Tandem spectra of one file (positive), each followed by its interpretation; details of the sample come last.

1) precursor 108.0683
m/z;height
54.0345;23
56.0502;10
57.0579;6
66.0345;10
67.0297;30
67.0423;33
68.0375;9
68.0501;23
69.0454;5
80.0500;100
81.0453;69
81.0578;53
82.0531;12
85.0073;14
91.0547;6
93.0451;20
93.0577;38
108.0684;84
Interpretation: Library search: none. No confident formula. Precursor loses HCN to 81.0578. Fragments with one fitting formula: 93.0451 C5H5N2+, 81.0453 C4H5N2+, 80.0500 C5H6N+, 69.0454 C3H5N2+, 68.0501 C4H6N+, 67.0297 C3H3N2+, 66.0345 C4H4N+, 56.0502 C3H6N+, 54.0345 C3H4N+. Elutes at 16.7 min.

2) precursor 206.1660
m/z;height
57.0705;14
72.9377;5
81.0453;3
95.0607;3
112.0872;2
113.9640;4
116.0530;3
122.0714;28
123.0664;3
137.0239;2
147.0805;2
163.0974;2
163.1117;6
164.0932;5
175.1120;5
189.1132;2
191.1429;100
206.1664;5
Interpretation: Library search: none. No confident formula. Fragments with one fitting formula: 122.0714 C6H8N3+, 57.0705 C4H9+. Elutes at 16.8 min.

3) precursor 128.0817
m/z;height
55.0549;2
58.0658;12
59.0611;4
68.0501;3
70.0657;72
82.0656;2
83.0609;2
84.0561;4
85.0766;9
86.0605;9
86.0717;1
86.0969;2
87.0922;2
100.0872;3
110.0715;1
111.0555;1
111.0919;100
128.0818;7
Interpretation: Ion formula probably C5H10N3O+. Much of the strong signal is not assigned to this ion. Elutes at 16.8 min.

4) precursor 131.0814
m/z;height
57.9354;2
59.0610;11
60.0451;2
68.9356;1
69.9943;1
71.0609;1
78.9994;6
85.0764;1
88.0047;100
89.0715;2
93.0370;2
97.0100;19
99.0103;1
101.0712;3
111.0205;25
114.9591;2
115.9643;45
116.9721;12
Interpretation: Ion formula probably C5H11N2O2+. This ion alone may not settle the call. Much of the strong signal is not assigned to this ion. Elutes at 16.8 min.

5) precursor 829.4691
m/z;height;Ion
61.0291;7;C2H5O2+
67.0549;8;C5H7+
71.0497;5;C4H7O+
79.0548;9;C6H7+
81.0704;8;C6H9+
85.0289;6;C4H5O2+
91.0546;9;C7H7+
97.0287;6;C5H5O2+
105.0702;5;C8H9+
107.0859;6;C8H11+
184.0732;11;C9H12O4+•
347.2187;14;
505.2404;71;C25H38NaO9+
533.2726;7;C27H42NaO9+
537.2669;13;C26H42NaO10+
565.2979;28;C28H46NaO10+
745.3777;5;C38H58NaO13+ (C6H12 lost)
829.4701;100;C44H70NaO13+ (precursor)
Interpretation: C44H70NaO13+; most likely C44H70O13 as [M+Na]+. No structure assigned. Elutes at 16.7 min.

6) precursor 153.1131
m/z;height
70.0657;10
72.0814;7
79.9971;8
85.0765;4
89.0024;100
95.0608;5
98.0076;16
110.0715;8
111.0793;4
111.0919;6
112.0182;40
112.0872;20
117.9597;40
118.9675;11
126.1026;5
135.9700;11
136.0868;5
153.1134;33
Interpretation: Ion formula C7H13N4+; adduct and structure open. Much of the strong signal is not assigned to this ion. Elutes at 16.5 min.

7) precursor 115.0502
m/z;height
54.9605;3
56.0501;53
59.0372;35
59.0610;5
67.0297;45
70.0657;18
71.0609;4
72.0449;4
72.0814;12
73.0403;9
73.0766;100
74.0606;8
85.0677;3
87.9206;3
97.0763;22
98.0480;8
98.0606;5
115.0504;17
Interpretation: Ion formula probably C4H7N2O2+. Elutes at 16.8 min.

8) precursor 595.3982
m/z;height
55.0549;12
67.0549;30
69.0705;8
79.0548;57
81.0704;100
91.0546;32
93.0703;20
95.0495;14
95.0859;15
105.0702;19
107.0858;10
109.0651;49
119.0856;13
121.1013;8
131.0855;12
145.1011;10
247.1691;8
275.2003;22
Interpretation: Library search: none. Candidate ion formulas, none certain: C37H55O6+ (score 0.80, explains 100%). If C37H55O6+: fragments: 275.2003 C18H27O2+, 247.1691 C16H23O2+, 145.1011 C11H13+, 131.0855 C10H11+, 121.1013 C9H13+, 119.0856 C9H11+, 109.0651 C7H9O+, 107.0858 C8H11+, 105.0702 C8H9+, 95.0859 C7H11+, 95.0495 C6H7O+, 93.0703 C7H9+, 91.0546 C7H7+, 81.0704 C6H9+, 79.0548 C6H7+, 69.0705 C5H9+, 67.0549 C5H7+, 55.0549 C4H7+. Elutes at 16.7 min.

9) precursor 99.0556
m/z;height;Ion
54.0345;2;C3H4N+ (CH3NO lost)
56.0501;34;C3H6N+ (HNCO lost)
57.0453;18;C2H5N2+ (C2H2O lost)
58.0294;20;C2H4NO+ (C2H3N lost)
58.0658;5;
59.0371;1;
60.0450;1;
67.0297;1;
67.0423;1;
69.0453;1;
70.0656;1;
71.0609;3;C3H7N2+ (CO lost)
72.0449;11;C3H6NO+ (HCN lost)
81.0452;13;C4H5N2+ (H2O lost)
82.0291;1;
82.0656;14;
93.0036;1;
99.0556;100;C4H7N2O+ (precursor)
Interpretation: Ion formula probably C4H7N2O+. Elutes at 16.5 min.

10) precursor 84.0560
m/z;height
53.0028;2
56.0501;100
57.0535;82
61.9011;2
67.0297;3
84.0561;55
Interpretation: C3H6N3+; most likely C3H5N3 as [M+H]+. No structure assigned. Elutes at 16.9 min.

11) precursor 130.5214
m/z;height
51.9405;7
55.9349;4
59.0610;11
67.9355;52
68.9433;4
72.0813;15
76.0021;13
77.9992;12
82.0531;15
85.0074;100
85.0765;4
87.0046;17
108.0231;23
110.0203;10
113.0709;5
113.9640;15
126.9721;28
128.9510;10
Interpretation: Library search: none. No confident formula. Elutes at 16.5 min.

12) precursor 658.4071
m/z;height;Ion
55.0185;37;C3H3O+
55.0549;22;C4H7+
67.0548;73;C5H7+
69.0704;16;C5H9+
71.0497;27;C4H7O+
79.0547;43;C6H7+
81.0704;56;C6H9+
91.0545;25;C7H7+
93.0702;35;C7H9+
95.0859;45;C7H11+
97.0651;100;C6H9O+
105.0701;13;C8H9+
163.1115;76;C11H15O+
181.1222;57;C11H17O2+
224.1643;13;C13H22NO2+
337.2732;42;
517.3882;39;C32H53O5+ (C2H8NO4P lost)
630.2262;30;
Interpretation: Ion formula probably C34H61NO9P+. Elutes at 16.6 min.

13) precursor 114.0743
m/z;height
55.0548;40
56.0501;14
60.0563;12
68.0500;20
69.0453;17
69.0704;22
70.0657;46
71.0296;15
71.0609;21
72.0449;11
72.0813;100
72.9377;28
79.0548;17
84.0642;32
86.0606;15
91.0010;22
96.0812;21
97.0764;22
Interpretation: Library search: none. No confident formula. Precursor loses CH2O to 84.0642. Elutes at 16.9 min.

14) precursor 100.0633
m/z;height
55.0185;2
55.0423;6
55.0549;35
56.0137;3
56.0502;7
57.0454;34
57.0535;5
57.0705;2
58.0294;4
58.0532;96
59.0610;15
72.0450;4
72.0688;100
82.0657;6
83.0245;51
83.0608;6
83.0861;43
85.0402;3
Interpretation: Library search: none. No confident formula. Precursor loses CO to 72.0688, C2H2O to 58.0532. Fragments with one fitting formula: 83.0608 C4H7N2+, 59.0610 C2H7N2+, 57.0454 C2H5N2+, 56.0502 C3H6N+, 55.0549 C4H7+. Elutes at 16.7 min.

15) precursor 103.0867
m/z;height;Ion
58.0658;4;
59.0610;100;C2H7N2+ (C2H4O lost)
60.0450;50;C2H6NO+ (C2H5N lost)
61.0403;12;
61.0484;11;
65.0733;2;
73.0766;3;
76.0960;3;
80.0349;9;
82.0143;3;
85.0765;5;C4H9N2+ (H2O lost)
86.0604;5;C4H8NO+ (NH3 lost)
100.0246;15;
103.0870;5;C4H11N2O+ (precursor)
Interpretation: C4H11N2O+; most likely C4H10N2O as [M+H]+. No structure assigned. Elutes at 16.6 min.
Structure candidates for C4H10N2O [M+H]+, most likely first: 0.18 3,5-dimethyl-1,2,4-oxadiazolidine, CC1NOC(C)N1; 0.07 2,5-dimethyl-1,3,4-oxadiazolidine, CC1NNC(C)O1; 0.75 none of these

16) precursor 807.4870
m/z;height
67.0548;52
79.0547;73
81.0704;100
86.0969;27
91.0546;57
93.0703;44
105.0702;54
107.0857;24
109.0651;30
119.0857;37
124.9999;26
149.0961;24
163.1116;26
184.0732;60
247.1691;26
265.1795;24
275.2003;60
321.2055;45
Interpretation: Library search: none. No confident formula. Fragments with one fitting formula: 119.0857 C9H11+, 109.0651 C7H9O+, 107.0857 C8H11+, 105.0702 C8H9+, 93.0703 C7H9+, 91.0546 C7H7+, 86.0969 C5H12N+, 81.0704 C6H9+, 79.0547 C6H7+, 67.0548 C5H7+. Commonly read as 91.0546 (benzyl or tropylium), though other structures fit. Elutes at 16.6 min.

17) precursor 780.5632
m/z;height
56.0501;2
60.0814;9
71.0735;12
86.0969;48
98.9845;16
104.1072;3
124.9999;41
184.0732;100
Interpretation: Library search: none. No confident formula. Fragments with one fitting formula: 86.0969 C5H12N+, 60.0814 C3H10N+. Elutes at 16.8 min.

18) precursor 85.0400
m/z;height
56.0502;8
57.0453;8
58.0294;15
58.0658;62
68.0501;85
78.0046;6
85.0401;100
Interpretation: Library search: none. No confident formula. Precursor loses HCN to 58.0294. Fragments with one fitting formula: 58.0294 C2H4NO+, 57.0453 C2H5N2+. Elutes at 16.6 min.

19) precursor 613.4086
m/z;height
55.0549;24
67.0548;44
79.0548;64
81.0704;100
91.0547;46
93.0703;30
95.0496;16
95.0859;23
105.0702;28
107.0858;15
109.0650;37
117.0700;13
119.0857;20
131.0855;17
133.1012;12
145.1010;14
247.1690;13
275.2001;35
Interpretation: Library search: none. Candidate ion formulas, none certain: C37H57O7+ (score 0.85, explains 94%). If right, neutral C37H56O7, [M+H]+. If C37H57O7+: assigned ions: 247.1690 C16H23O2+, 145.1010 C11H13+, 133.1012 C10H13+, 131.0855 C10H11+, 119.0857 C9H11+, 117.0700 C9H9+, 109.0650 C7H9O+, 107.0858 C8H11+, 105.0702 C8H9+, 95.0859 C7H11+, 95.0496 C6H7O+, 93.0703 C7H9+, 91.0547 C7H7+, 81.0704 C6H9+, 79.0548 C6H7+, 67.0548 C5H7+, 55.0549 C4H7+. Elutes at 16.7 min.

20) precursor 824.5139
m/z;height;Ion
67.0548;61;C5H7+
79.0548;71;C6H7+
81.0704;100;C6H9+
91.0546;64;C7H7+
93.0703;45;C7H9+
95.0495;28;C6H7O+
95.0859;27;C7H11+
105.0702;46;C8H9+
119.0857;31;C9H11+
131.0855;27;C10H11+
145.1010;30;C11H13+
163.1116;30;C11H15O+
184.0733;29;C9H12O4+•
247.1690;28;C16H23O2+
265.1794;32;
275.2002;87;C18H27O2+
321.2056;73;
349.2365;24;
Interpretation: C44H74NO13+; most likely C44H70O13 as [M+NH4]+. No structure assigned. This ion alone may not settle the call. Elutes at 16.6 min.

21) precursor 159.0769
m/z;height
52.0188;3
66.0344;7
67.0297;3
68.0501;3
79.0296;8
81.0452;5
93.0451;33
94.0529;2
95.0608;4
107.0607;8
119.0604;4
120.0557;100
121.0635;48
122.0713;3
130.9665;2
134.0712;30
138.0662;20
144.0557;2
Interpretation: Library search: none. No confident formula. Fragments with one fitting formula: 107.0607 C6H7N2+, 93.0451 C5H5N2+, 81.0452 C4H5N2+, 66.0344 C4H4N+. Elutes at 16.9 min.

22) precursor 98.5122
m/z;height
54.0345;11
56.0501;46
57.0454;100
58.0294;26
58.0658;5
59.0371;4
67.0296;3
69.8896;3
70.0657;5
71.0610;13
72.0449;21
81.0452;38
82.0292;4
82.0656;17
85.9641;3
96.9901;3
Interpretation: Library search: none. No confident formula. Elutes at 16.7 min.

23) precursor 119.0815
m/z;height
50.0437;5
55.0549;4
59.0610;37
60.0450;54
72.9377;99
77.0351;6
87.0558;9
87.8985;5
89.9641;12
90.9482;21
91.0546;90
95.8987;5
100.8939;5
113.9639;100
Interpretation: Ion formula probably C4H11N2O2+. Much of the strong signal is not assigned to this ion. Elutes at 16.7 min.

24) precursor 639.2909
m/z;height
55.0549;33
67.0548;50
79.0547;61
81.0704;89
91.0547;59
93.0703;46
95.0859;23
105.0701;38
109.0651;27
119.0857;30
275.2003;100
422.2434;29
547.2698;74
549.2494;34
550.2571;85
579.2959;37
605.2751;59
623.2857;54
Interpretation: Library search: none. No confident formula. Fragments with one fitting formula: 119.0857 C9H11+, 109.0651 C7H9O+, 105.0701 C8H9+, 95.0859 C7H11+, 93.0703 C7H9+, 91.0547 C7H7+, 81.0704 C6H9+, 79.0547 C6H7+, 67.0548 C5H7+, 55.0549 C4H7+. Commonly read as 91.0547 (benzyl or tropylium), though other structures fit. Elutes at 16.5 min.

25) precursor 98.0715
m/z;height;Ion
54.0345;5;C3H4N+ (CH4N2 lost)
56.0501;9;C3H6N+ (CH2N2 lost)
57.0216;1;
57.0454;79;C2H5N2+ (C2H3N lost)
58.0531;1;
68.0501;2;
70.0657;5;
71.0610;8;C3H7N2+ (HCN lost)
71.0691;2;
76.0308;1;
81.0452;11;C4H5N2+ (NH3 lost)
81.0704;1;
98.0717;100;C4H8N3+ (precursor)
Interpretation: Ion formula probably C4H8N3+. Elutes at 16.8 min.

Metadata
Species: Arabidopsis thaliana
Mass spectrometer: Q Exactive
Method: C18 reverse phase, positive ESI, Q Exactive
Treatment: wounding
Time: 3 h after wounding
Material: leaves
Genotype: wild type (Col)
Setting: ambient light
Extract: methanol-water (1:1)
Title: Athaliana WT mutant 0-6h positive mode
